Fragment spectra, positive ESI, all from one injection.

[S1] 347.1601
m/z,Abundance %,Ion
70.0657,19,C4H8N+
72.0813,5,C4H10N+
74.0970,11,C4H12N+
78.0919,4,
86.0968,19,C5H12N+
92.1161,5,
95.9525,4,
96.0847,4,
129.1029,5,C6H13N2O+
132.0807,5,C9H10N+
136.0598,6,C4H10NO4+
178.8692,4,
201.1028,8,C12H13N2O+
216.1240,9,C10H18NO4+
217.9756,14,
218.0016,7,
226.1220,6,
229.1335,81,C14H17N2O+
255.1139,7,C15H15N2O2+ loss of C3H8O3
260.1155,5,
269.1263,7,
272.1151,15,
273.1232,18,C15H17N2O3+ loss of C3H6O2
287.1389,87,C16H19N2O3+ loss of C2H4O2
288.1450,4,
303.1694,43,
303.3276,6,
314.1244,6,
315.1347,6,C17H19N2O4+ loss of CH4O
329.1079,5,
329.1465,22,
332.1363,18,
347.1606,100,C18H23N2O5+ (precursor)
ID: C18H23N2O5+; most likely C18H22N2O5 as [M+H]+. No structure assigned. Retention 262 s.

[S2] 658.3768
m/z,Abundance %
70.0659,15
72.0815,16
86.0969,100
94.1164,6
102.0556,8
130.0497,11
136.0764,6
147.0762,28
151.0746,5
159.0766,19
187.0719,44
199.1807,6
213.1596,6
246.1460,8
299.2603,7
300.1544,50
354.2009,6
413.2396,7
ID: Low-mass fragments fit 159.0766 C6H11N2O3+, 136.0764 C8H10NO+, 102.0556 C4H8NO2+, 86.0969 C5H12N+. Possible markers: 86.0969 (leucine or isoleucine immonium). No formula scored well. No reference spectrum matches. Retention 263 s.

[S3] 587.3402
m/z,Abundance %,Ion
69.0705,4,
70.0658,4,C4H8N+
72.0813,38,C4H10N+
75.0558,5,C2H7N2O+
84.0449,4,C4H6NO+
86.0969,100,C5H12N+
102.0554,8,C4H8NO2+
129.0658,8,C5H9N2O2+
143.1178,44,C7H15N2O+
170.1182,4,C9H16NO2+
171.1129,13,C8H15N2O2+
175.1077,20,C7H15N2O3+
185.1647,4,
197.1285,53,C10H17N2O2+
199.1080,2,
213.1594,3,
215.1390,47,C10H19N2O3+
225.1232,51,C11H17N2O3+
229.1178,3,
243.1339,13,C11H19N2O4+
254.1501,11,C12H20N3O3+
270.1801,4,
282.1445,17,
300.1552,29,C13H22N3O5+
367.2342,17,
385.2448,7,
395.2283,5,C18H35O9+
399.2229,3,
413.2377,5,
ID: Tentative composition C26H47N6O9+. Retention 265 s.

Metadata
Source: Tolypothrix tenuis SAG 94.79
Acquired on: Q Exactive HF
Preparation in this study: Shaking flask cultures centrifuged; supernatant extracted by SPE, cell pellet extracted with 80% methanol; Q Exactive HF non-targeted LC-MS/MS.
Extract: solid phase extraction
Material: culture supernatant
Setting: shaking flask culture
Title: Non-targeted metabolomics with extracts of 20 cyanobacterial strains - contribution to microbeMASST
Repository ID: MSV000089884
